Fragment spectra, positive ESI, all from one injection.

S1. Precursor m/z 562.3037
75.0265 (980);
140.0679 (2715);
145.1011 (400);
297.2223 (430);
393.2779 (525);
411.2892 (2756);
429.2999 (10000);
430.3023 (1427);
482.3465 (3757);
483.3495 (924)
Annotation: Composition C27H48NO9S+; not identified further. A better scan would help confirm this. Eluted at 4.4 min.

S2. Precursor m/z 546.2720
105.0334 (8149) (C7H5O+);
107.0493 (4124) (C7H7O+);
127.0389 (962) (C6H7O3+);
140.0681 (9404);
267.0861 (2959) (C13H15O6+);
299.1741 (3862);
335.2375 (930) (C24H31O+);
353.2482 (5078) (C24H33O2+);
371.2581 (10000) (C24H35O3+);
372.2594 (921)
Annotation: Ion C26H44NO9S+, likely [M+NH4]+ of C26H40O9S; structure open. Class: Steroids and steroid derivatives. A better scan would help confirm this. Eluted at 4.3 min.
Candidates for C26H40O9S [M+NH4]+, with the chance of each: CC(=O)OC1CC2C(C(OS(=O)(=O)O)CC3CC(=O)CCC32C)C2CCC(C(C)CCC(=O)O)C12C, p=0.17; CC(=O)OC1CC2CC(=O)CCC2(C)C2CC(OS(=O)(=O)O)C3(C)C(C(C)CCC(=O)O)CCC3C12, p=0.14; none of these, p=0.69

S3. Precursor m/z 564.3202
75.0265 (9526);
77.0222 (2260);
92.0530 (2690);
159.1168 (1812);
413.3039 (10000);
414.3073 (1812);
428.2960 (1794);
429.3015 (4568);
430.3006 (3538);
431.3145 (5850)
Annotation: Composition C27H50NO9S+; not identified further. A better scan would help confirm this. Eluted at 4.5 min.

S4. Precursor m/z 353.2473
95.0853 (645) (C7H11+);
107.0855 (724) (C8H11+);
157.1014 (661) (C12H13+);
211.1485 (884) (C16H19+);
227.1428 (596) (C16H19O+);
252.1861 (605) (C19H24+•);
276.2314 (668);
294.2422 (3130);
335.2365 (2759) (C24H31O+ (loss of H2O));
353.2480 (10000) (precursor)
Annotation: Ion formula probably C24H33O2+. A better scan would help confirm this. Eluted at 4.2 min.

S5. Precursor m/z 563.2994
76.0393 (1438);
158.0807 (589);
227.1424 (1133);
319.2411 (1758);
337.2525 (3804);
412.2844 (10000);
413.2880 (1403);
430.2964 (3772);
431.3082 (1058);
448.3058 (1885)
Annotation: Composition C26H47N2O9S+; not identified further. Eluted at 4.0 min.

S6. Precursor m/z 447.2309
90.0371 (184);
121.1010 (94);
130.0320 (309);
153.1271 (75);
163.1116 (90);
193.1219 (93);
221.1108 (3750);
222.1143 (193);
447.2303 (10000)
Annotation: Formula candidates: C24H35N2O4S+ 0.75. The first would be C24H34N2O4S as [M+H]+. Assuming C24H35N2O4S+: assigned ions: 221.1108 C12H17N2S+, 130.0320 C5H8NOS+, 90.0371 C3H8NS+. Eluted at 4.3 min.

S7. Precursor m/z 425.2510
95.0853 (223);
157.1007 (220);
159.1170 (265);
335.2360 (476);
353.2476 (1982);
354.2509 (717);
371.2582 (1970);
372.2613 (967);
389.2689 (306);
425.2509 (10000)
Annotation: Composition C21H38NaO7+; not identified further. Another ion of the same compound would help confirm this. Eluted at 4.3 min.

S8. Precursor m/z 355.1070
107.0856 (962) (C8H11+);
167.1068 (1262) (C10H15O2+);
243.0875 (1799) (C12H11N4O2+);
244.0949 (1788) (C12H12N4O2+•);
257.1031 (1450) (C13H13N4O2+ (loss of CH6O3S));
259.1187 (9258) (C13H15N4O2+ (loss of CH4O3S));
260.1212 (731);
305.0696 (10000) (C13H13N4O3S+ (loss of CH6O2));
306.0726 (857);
323.0797 (871) (C13H15N4O4S+ (loss of CH4O))
Annotation: Ion C14H19N4O5S+, likely [M+H]+ of C14H18N4O5S; structure open. Eluted at 4.1 min.

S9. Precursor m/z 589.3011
333.1826 (2076) (C21H23N3O+•);
346.1909 (4731) (C22H24N3O+);
348.2067 (4141) (C22H26N3O+);
392.1970 (1509) (C23H26N3O3+);
406.2123 (2397) (C24H28N3O3+);
421.2355 (1814);
464.2178 (10000) (C26H30N3O5+);
465.2245 (6357) (C26H31N3O5+•);
466.2344 (1519) (C26H32N3O5+);
589.3018 (2764) (precursor)
Annotation: Ion C33H41N4O6+, likely [M+H]+ of C33H40N4O6; structure open. Class: Tetrapyrroles and derivatives. Eluted at 4.4 min.
Candidates for C33H40N4O6 [M+H]+, with the chance of each: CC=C1C(=CC2=NC(=Cc3[nH]c(CC4NC(=O)C(CC)=C4C)c(C)c3CCC(=O)O)C(CCC(=O)O)=C2C)NC(=O)C1C (in silico), p=0.10; none of these, p=0.90

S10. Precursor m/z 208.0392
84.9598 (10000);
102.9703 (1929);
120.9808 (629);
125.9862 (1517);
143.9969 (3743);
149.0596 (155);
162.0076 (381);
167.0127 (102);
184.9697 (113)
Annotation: Reads as calcium adduct ion (CaC7H10N3O2+). Eluted at 4.1 min.

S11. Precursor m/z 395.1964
120.0808 (685) (C8H10N+);
124.0758 (1425) (C7H10NO+);
198.0912 (504) (C13H12NO+);
212.1069 (606) (C14H14NO+);
226.1227 (840) (C15H16NO+);
270.1124 (597) (C16H16NO3+);
271.1198 (10000) (C16H17NO3+•);
272.1272 (6411) (C16H18NO3+);
273.1308 (385);
395.1964 (4233) (precursor)
Annotation: Ion formula probably C23H27N2O4+. A better scan would help confirm this. Eluted at 4.3 min.

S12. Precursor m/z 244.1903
81.0699 (869) (C6H9+);
95.0855 (852) (C7H11+);
100.0757 (1669) (C5H10NO+);
107.0854 (768) (C8H11+);
163.1481 (1028) (C12H19+ (loss of CH7NO3));
180.1747 (2091) (C12H22N+ (loss of CH2O2 + H2O));
223.1166 (1077);
226.1809 (6411) (C13H24NO2+ (loss of H2O));
226.2163 (10000);
227.2204 (743)
Annotation: Ion C13H26NO3+, likely [M+H]+ of C13H25NO3; structure open. Eluted at 4.4 min.
Candidates for C13H25NO3 [M+H]+, with the chance of each: 13-amino-13-oxotridecanoic acid, NC(=O)CCCCCCCCCCCC(=O)O (in silico), p=0.09; N-Undecanoylglycine, CCCCCCCCCCC(=O)NCC(=O)O, p=0.05; none of these, p=0.86

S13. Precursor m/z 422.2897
209.1329 (1407) (C16H17+);
223.1477 (1192) (C17H19+);
243.1376 (1362);
305.2264 (2563) (C23H29+);
323.2366 (3152) (C23H31O+ (loss of CH9NO4));
333.2205 (2289) (C24H29O+ (loss of H11NO4));
351.2320 (10000) (C24H31O2+ (loss of H9NO3));
369.2422 (8101) (C24H33O3+ (loss of 2 H2O + NH3));
387.2531 (6938) (C24H35O4+ (loss of H2O + NH3));
405.2646 (1324) (C24H37O5+ (loss of NH3))
Annotation: [M+NH4]+ of C24H36O5; a weak lead is 3a-7,12-diketo-cholanic-acid, CC(CCC(=O)O)C1CCC2C3C(=O)CC4CC(O)CCC4(C)C3CC(=O)C12C or something close to it. Class: Steroids and steroid derivatives. Eluted at 4.4 min.
Candidates for C24H36O5 [M+NH4]+, with the chance of each: 3a-7,12-diketo-cholanic-acid, CC(CCC(=O)O)C1CCC2C3C(=O)CC4CC(O)CCC4(C)C3CC(=O)C12C, p=0.30; 3alpha-Hydroxy-1,7-dioxo-5beta-cholan-24-oic Acid, CC(CCC(=O)O)C1CCC2C3C(=O)CC4CC(O)CC(=O)C4(C)C3CCC12C, p=0.05; CC(CCC(=O)O)C1CCC2C3CC(=O)C4CC(=O)CCC4(C)C3CC(O)C12C, p=0.03; none of these, p=0.62

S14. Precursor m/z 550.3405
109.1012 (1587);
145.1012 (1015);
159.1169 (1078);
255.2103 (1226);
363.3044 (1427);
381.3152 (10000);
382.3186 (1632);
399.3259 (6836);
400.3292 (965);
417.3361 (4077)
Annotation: Ion C27H52NO8S+, likely [M+NH4]+ of C27H48O8S; structure open. Eluted at 4.5 min.

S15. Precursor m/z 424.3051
159.1167 (346);
211.1484 (336);
245.1534 (335);
335.2366 (1338) (C24H31O+ (loss of H11NO4));
353.2475 (4167) (C24H33O2+ (loss of H9NO3));
354.2502 (523);
371.2581 (10000) (C24H35O3+ (loss of 2 H2O + NH3));
372.2615 (1517);
389.2693 (746) (C24H37O4+ (loss of H2O + NH3));
424.3067 (507) (precursor)
Annotation: [M+NH4]+ of C24H38O5; probably 3-Dehydrocholic acid, CC(CCC(=O)O)C1CCC2C3C(O)CC4CC(=O)CCC4(C)C3CC(O)C12C or a near isomer. Class: Steroids and steroid derivatives. Eluted at 4.2 min.
Candidates for C24H38O5 [M+NH4]+, with the chance of each: 3-Dehydrocholic acid, CC(CCC(=O)O)C1CCC2C3C(O)CC4CC(=O)CCC4(C)C3CC(O)C12C, p=0.39; none of these, p=0.61

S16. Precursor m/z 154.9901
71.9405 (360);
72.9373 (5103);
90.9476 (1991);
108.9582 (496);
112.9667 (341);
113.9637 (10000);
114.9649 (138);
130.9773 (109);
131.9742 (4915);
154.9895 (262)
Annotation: Reads as inorganic or metal-containing ion. Eluted at 4.3 min.

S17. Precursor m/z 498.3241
98.0602 (2032) (C5H8NO+);
108.0477 (10000) (C3H10NOS+);
209.1325 (1365) (C16H17+);
319.2412 (3274) (C24H31+);
337.2519 (6089) (C24H33O+);
380.2955 (7158) (C26H38NO+);
398.3054 (3252) (C26H40NO2+);
444.2936 (6323) (C27H42NO2S+ (loss of 3 H2O));
445.2961 (1212);
462.3071 (2129)
Annotation: Tentatively CC(CCC(=O)NCCS(C)=O)C1CCC2C3C(O)CC4CC(O)CCC4(C)C3CC(O)C12C (C27H47NO5S, [M+H]+). Class: Steroids and steroid derivatives. Eluted at 4.4 min.
Candidates for C27H47NO5S [M+H]+, with the chance of each: CC(CCC(=O)NCCS(C)=O)C1CCC2C3C(O)CC4CC(O)CCC4(C)C3CC(O)C12C, p=0.67; CC(CCC(=O)NCCS(C)=O)C1CCC2C3C(O)C(O)C4CC(O)CCC4(C)C3CCC12C (in silico), p=0.03; none of these, p=0.30

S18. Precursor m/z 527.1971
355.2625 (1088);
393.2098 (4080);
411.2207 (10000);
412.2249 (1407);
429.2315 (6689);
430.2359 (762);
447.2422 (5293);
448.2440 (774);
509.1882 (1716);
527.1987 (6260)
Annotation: Losses from the precursor: H2O to 509.1882, SO3 to 447.2422. Formula candidates: C25H36ClN2O6S+ 0.12. Eluted at 4.3 min.

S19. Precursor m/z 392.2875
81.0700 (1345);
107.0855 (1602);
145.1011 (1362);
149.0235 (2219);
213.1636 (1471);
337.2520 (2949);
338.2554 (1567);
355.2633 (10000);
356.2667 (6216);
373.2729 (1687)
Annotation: [M+H]+ of C24H38O4; probably 12-Ketolithocholic acid, CC(CCC(=O)O)C1CCC2C3CCC4CC(O)CCC4(C)C3CC(=O)C12C or a near isomer. Class: Steroids and steroid derivatives. The selected precursor is its M+1 isotope peak. Eluted at 4.3 min.

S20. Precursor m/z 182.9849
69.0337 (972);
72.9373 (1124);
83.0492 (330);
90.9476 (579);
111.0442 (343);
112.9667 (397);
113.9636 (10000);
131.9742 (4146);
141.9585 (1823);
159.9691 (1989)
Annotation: Reads as inorganic or metal-containing ion. Eluted at 4.4 min.

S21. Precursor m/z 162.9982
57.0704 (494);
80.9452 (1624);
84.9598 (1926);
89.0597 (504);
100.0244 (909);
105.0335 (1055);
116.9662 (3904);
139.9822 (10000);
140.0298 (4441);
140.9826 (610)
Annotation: Reads as inorganic or metal-containing ion. Eluted at 4.2 min.

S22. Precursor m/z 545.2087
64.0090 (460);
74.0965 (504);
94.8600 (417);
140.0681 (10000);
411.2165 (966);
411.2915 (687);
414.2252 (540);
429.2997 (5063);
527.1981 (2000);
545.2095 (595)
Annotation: Losses from the precursor: H2O to 527.1981. Fragments with one fitting formula: 74.0965 C4H12N+. Eluted at 4.4 min.

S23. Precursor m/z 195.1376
67.0545 (4639) (C5H7+);
79.0544 (2756) (C6H7+);
81.0700 (8003) (C6H9+);
93.0698 (4766) (C7H9+);
107.0854 (2357) (C8H11+ (loss of C4H8O2));
113.9637 (10000);
131.9742 (4631);
133.1011 (2922) (C10H13+ (loss of C2H6O2));
135.0440 (5210);
135.1167 (3054) (C10H15+ (loss of C2H4O2))
Annotation: Composition C12H19O2+; not identified further. Eluted at 4.4 min.

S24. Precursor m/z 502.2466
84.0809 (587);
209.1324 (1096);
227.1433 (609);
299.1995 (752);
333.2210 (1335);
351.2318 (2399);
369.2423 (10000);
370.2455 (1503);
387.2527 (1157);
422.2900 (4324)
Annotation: Composition C24H40NO8S+; not identified further. Eluted at 4.1 min.

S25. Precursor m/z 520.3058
95.0854 (190) (C7H11+);
122.0584 (112);
136.8759 (108);
289.1761 (169);
348.2171 (210) (C20H30NO4+);
357.2397 (440) (C21H34NaO3+);
408.3459 (112);
456.3072 (2974) (C26H43NNaO4+ (loss of CH4OS));
457.3148 (187);
520.3062 (10000) (precursor)
Annotation: Ion formula probably C27H47NNaO5S+. Eluted at 4.4 min.
Candidates for C27H47NO5S [M+Na]+, with the chance of each: CC(CCC(=O)NCCS(C)=O)C1CCC2C3C(O)CC4CC(O)CCC4(C)C3CC(O)C12C, p=0.14; none of these, p=0.86

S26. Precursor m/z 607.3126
124.0757 (1112) (C7H10NO+);
140.0685 (801);
180.1019 (10000) (C10H14NO2+);
181.1055 (551);
301.1531 (605);
303.1696 (4548) (C17H23N2O3+);
315.1336 (170);
317.1501 (263);
410.1342 (298);
482.2272 (423) (C26H32N3O6+)
Annotation: Ion formula probably C33H43N4O7+. Class: Tetrapyrroles and derivatives. Eluted at 4.1 min.

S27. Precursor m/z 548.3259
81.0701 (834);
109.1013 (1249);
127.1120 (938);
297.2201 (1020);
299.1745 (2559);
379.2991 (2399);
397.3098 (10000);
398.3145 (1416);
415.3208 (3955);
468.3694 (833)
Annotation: Ion formula probably C27H50NO8S+. Eluted at 4.3 min.

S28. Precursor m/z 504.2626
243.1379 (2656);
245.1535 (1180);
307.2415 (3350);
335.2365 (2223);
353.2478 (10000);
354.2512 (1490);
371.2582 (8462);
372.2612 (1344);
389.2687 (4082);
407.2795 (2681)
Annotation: Ion C24H42NO8S+, likely [M+NH4]+ of C24H38O8S; structure open. Eluted at 4.1 min.

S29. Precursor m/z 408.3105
107.0855 (483) (C8H11+);
145.1011 (533) (C11H13+);
159.1167 (748) (C12H15+);
213.1637 (914) (C16H21+);
227.1791 (475);
319.2414 (471) (C24H31+ (loss of H11NO4));
337.2519 (599) (C24H33O+ (loss of H9NO3));
355.2631 (10000) (C24H35O2+ (loss of 2 H2O + NH3));
356.2664 (1423);
373.2736 (2786) (C24H37O3+ (loss of H2O + NH3))
Annotation: [M+NH4]+ of C24H38O4; a weak lead is 7alpha-hydroxy-3-oxo-5beta-cholan-24-oate, CC(CCC(=O)O)C1CCC2C3C(O)CC4CC(=O)CCC4(C)C3CCC12C or something close to it. Class: Steroids and steroid derivatives. Eluted at 4.3 min.
Candidates for C24H38O4 [M+NH4]+, with the chance of each: Apocholic acid, CC(CCC(=O)O)C1CCC2=C3CCC4CC(O)CCC4(C)C3CC(O)C21C, p=0.30; 7alpha-hydroxy-3-oxo-5beta-cholan-24-oate, CC(CCC(=O)O)C1CCC2C3C(O)CC4CC(=O)CCC4(C)C3CCC12C, p=0.12; none of these, p=0.58

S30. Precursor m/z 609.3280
124.0755 (854) (C7H10NO+);
164.0705 (495) (C9H10NO2+);
180.1019 (10000) (C10H14NO2+);
181.1053 (439);
182.0811 (588) (C9H12NO3+);
257.1295 (213);
303.1694 (4771) (C17H23N2O3+);
304.1736 (229);
429.2310 (228);
484.2458 (1115)
Annotation: Ion C33H45N4O7+, likely [M+H]+ of C33H44N4O7; structure open. Class: Tetrapyrroles and derivatives. Eluted at 4.3 min.
Candidates for C33H44N4O7 [M+H]+, with the chance of each: CCC1=C(C)C(Cc2[nH]c(Cc3[nH]c(CC4NC(=O)C(C)=C4CCO)c(C)c3CCC(=O)O)c(CCC(=O)O)c2C)NC1=O, p=0.30; CC=C1C(=O)NC(Cc2[nH]c(Cc3[nH]c(=CC4NC(=O)C(C)C4CC)c(=CO)c3CCC(=O)O)c(CCC(=O)O)c2C)C1C, p=0.04; CCC1C(=O)NC(Cc2[nH]c(Cc3[nH]c(C=C4NC(=O)C(C)C4CC)c(C)c3CCC(=O)O)c(CCC(=O)O)c2C)C1=CO, p=0.04; none of these, p=0.62

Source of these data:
Organism or sample type: Mus musculus
Acquired on: Q Exactive
Preparation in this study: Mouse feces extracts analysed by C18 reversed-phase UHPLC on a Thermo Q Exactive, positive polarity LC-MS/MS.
Medium: high-fat diet
Genotype: wild type
Material: feces
Data set: SEED - Fpr1
Keywords: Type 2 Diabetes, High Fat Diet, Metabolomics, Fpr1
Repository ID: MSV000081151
